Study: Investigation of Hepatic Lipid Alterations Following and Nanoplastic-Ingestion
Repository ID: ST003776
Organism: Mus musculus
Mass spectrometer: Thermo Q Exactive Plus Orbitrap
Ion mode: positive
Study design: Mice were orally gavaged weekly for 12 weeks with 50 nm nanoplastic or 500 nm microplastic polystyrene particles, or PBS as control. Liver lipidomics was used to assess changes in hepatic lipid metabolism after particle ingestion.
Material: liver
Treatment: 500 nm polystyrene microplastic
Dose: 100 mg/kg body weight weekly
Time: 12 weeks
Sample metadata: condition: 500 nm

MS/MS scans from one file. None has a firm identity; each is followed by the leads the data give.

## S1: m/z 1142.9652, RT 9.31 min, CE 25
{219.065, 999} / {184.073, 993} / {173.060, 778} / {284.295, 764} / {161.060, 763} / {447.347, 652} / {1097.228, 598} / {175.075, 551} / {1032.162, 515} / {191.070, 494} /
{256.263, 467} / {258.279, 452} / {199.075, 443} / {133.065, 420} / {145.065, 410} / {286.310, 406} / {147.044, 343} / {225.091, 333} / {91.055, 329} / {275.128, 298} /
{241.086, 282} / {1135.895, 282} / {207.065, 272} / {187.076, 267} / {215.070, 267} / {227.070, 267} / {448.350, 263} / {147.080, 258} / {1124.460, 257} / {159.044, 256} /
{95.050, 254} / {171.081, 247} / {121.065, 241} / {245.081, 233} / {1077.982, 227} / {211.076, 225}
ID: Fragments with one fitting formula: 95.050 C6H7O+, 91.055 C7H7+. No confident formula. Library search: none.

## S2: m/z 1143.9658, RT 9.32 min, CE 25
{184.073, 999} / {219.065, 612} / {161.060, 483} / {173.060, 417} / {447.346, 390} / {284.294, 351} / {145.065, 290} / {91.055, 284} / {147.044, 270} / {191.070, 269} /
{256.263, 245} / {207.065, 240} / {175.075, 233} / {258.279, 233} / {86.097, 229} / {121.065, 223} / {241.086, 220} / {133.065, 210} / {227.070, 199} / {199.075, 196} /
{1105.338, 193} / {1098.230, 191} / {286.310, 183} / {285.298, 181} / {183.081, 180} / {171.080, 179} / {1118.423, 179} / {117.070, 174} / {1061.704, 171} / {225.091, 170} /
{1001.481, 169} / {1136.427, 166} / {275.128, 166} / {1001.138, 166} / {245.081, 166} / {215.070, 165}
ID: Fragments with one fitting formula: 91.055 C7H7+, 86.097 C5H12N+. No confident formula. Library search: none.

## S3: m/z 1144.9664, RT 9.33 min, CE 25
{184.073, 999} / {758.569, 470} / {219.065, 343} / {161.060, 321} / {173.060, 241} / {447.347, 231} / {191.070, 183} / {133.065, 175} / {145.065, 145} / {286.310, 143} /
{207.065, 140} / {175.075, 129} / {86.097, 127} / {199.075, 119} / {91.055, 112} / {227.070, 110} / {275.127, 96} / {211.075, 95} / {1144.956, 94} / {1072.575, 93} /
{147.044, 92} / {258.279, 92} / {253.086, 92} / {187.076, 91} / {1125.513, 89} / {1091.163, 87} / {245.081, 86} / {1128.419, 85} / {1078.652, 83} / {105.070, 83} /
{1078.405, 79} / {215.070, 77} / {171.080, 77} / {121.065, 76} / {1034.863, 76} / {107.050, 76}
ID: Fragments with one fitting formula: 107.050 C7H7O+, 105.070 C8H9+, 91.055 C7H7+, 86.097 C5H12N+. No confident formula. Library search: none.

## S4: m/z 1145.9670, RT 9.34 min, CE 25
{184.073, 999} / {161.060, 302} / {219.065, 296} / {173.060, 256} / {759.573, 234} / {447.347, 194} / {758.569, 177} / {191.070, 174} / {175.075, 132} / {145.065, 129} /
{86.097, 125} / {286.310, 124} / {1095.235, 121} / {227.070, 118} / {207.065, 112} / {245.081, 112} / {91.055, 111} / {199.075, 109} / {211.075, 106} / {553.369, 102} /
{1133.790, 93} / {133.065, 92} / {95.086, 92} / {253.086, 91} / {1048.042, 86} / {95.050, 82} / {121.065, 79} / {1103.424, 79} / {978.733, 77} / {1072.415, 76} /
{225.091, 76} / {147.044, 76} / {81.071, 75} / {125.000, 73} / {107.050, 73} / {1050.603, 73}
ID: Fragments with one fitting formula: 121.065 C8H9O+, 107.050 C7H7O+, 95.086 C7H11+, 95.050 C6H7O+, 91.055 C7H7+, 86.097 C5H12N+, 81.071 C6H9+. No confident formula. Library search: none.

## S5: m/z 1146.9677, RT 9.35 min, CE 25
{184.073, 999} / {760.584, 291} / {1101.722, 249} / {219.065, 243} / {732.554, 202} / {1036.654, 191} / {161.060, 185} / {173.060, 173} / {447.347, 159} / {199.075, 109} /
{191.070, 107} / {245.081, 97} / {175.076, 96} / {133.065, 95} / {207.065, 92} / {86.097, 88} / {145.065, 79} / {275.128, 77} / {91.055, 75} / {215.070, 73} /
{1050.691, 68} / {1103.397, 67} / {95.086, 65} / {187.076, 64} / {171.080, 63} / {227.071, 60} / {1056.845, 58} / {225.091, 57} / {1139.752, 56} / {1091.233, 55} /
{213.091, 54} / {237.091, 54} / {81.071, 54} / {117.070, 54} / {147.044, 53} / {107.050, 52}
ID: Fragments with one fitting formula: 107.050 C7H7O+, 95.086 C7H11+, 91.055 C7H7+, 86.097 C5H12N+, 81.071 C6H9+. No confident formula. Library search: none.

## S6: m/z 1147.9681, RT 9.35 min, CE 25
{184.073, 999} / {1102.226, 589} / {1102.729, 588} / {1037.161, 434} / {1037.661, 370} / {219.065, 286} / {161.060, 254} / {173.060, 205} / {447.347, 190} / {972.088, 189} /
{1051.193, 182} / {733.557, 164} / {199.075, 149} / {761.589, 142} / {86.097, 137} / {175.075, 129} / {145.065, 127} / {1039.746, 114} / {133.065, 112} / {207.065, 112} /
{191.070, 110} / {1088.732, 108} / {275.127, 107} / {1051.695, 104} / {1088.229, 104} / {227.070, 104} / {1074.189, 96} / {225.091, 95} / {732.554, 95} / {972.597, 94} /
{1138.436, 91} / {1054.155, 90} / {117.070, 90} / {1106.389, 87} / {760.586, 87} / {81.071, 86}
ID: Fragments with one fitting formula: 117.070 C9H9+, 86.097 C5H12N+, 81.071 C6H9+. No confident formula. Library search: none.

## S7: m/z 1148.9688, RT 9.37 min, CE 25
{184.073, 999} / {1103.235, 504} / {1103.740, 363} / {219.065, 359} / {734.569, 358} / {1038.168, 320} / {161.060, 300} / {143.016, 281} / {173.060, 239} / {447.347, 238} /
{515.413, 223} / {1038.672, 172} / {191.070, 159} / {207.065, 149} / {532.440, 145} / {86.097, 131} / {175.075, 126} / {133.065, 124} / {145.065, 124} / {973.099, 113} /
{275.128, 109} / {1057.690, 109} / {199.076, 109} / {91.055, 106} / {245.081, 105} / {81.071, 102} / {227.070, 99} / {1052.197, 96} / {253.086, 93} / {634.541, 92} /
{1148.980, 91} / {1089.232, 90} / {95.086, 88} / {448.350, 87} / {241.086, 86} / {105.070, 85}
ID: Fragments with one fitting formula: 105.070 C8H9+, 95.086 C7H11+, 91.055 C7H7+, 86.097 C5H12N+, 81.071 C6H9+. No confident formula. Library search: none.

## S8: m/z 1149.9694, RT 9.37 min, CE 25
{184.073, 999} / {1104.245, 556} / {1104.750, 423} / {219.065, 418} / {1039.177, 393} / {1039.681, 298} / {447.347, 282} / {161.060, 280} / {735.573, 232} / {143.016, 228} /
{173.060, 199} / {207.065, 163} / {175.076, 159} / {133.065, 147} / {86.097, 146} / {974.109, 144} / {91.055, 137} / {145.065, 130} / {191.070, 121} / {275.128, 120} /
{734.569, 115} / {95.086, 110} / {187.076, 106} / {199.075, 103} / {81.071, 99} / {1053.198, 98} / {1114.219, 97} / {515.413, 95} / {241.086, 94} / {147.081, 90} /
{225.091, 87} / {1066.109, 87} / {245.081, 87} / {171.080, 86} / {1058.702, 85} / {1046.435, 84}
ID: Fragments with one fitting formula: 95.086 C7H11+, 91.055 C7H7+, 86.097 C5H12N+, 81.071 C6H9+. No confident formula. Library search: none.

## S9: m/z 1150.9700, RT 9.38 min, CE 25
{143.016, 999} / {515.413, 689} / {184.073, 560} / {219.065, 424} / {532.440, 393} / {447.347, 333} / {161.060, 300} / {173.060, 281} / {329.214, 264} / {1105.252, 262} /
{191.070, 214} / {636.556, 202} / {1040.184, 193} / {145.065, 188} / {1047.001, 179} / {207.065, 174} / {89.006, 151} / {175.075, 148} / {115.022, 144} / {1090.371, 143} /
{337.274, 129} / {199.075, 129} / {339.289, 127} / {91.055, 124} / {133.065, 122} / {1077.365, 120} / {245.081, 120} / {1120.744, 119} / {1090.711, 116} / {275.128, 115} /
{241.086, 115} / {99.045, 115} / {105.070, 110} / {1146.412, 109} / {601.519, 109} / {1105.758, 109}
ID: Fragments with one fitting formula: 105.070 C8H9+, 99.045 C5H7O2+, 91.055 C7H7+. No confident formula. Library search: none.

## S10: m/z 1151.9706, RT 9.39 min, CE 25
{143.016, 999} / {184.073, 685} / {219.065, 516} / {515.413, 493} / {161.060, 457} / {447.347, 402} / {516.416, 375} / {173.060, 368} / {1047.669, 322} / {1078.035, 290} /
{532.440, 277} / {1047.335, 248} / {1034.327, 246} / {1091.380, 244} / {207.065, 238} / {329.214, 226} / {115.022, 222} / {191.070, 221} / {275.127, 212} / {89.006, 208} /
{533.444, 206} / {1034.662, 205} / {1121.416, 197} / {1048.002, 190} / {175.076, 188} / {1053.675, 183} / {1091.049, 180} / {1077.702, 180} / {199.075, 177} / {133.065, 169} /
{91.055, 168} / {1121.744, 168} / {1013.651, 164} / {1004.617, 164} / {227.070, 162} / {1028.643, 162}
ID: Fragments with one fitting formula: 91.055 C7H7+. No confident formula. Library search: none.

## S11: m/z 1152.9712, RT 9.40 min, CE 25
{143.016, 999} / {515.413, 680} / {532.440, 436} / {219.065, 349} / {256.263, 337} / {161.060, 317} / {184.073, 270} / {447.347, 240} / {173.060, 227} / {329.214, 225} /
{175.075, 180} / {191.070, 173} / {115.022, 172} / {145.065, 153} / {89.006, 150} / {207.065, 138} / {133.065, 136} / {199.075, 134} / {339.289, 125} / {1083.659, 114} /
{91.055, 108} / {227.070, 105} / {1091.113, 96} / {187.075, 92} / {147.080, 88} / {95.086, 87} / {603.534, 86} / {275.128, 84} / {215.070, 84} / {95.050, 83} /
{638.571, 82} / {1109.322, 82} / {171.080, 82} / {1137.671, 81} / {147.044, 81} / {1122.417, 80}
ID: Fragments with one fitting formula: 95.086 C7H11+, 95.050 C6H7O+, 91.055 C7H7+. No confident formula. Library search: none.

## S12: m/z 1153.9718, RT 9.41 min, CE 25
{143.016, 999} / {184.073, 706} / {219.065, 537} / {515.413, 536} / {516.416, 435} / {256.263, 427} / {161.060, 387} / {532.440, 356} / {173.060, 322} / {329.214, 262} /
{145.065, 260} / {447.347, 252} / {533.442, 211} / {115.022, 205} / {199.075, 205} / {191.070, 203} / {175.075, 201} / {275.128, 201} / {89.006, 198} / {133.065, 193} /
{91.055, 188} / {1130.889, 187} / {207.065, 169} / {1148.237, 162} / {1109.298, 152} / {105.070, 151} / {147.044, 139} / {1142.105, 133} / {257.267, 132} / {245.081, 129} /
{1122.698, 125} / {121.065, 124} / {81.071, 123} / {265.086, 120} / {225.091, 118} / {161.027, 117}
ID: Fragments with one fitting formula: 105.070 C8H9+, 91.055 C7H7+, 81.071 C6H9+. No confident formula. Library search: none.

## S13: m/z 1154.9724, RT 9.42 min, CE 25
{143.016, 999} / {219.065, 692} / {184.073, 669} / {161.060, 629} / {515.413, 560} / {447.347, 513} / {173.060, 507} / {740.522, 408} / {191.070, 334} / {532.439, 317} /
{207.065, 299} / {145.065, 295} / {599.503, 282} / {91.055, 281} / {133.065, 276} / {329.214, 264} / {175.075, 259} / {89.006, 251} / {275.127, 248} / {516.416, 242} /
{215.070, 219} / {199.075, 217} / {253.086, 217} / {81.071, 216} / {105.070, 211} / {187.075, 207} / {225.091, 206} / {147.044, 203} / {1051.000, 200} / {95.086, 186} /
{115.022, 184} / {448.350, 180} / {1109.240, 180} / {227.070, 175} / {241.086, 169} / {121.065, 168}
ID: Fragments with one fitting formula: 105.070 C8H9+, 95.086 C7H11+, 91.055 C7H7+, 81.071 C6H9+. No confident formula. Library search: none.

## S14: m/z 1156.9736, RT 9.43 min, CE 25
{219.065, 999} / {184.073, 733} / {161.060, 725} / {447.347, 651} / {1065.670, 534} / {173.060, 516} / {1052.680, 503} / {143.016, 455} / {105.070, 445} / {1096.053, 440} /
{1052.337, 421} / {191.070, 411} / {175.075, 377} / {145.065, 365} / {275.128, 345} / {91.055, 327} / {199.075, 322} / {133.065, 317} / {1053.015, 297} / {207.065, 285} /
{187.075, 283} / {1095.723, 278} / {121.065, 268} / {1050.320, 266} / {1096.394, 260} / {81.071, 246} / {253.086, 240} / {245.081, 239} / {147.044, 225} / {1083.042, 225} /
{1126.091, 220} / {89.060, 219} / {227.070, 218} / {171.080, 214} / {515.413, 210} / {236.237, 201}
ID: Fragments with one fitting formula: 105.070 C8H9+, 91.055 C7H7+, 89.060 C4H9O2+, 81.071 C6H9+. No confident formula. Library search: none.

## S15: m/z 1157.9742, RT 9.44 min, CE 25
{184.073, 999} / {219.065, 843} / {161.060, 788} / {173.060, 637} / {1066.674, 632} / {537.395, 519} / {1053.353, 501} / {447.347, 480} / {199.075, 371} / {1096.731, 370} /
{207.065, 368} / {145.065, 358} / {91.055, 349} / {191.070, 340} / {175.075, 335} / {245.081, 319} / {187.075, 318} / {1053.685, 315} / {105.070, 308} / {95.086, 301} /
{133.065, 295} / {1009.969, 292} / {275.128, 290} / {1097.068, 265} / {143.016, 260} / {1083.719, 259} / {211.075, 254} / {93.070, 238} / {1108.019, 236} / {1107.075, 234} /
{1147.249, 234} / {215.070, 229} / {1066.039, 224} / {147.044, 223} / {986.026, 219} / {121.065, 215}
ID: Fragments with one fitting formula: 105.070 C8H9+, 95.086 C7H11+, 93.070 C7H9+, 91.055 C7H7+. No confident formula. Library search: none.
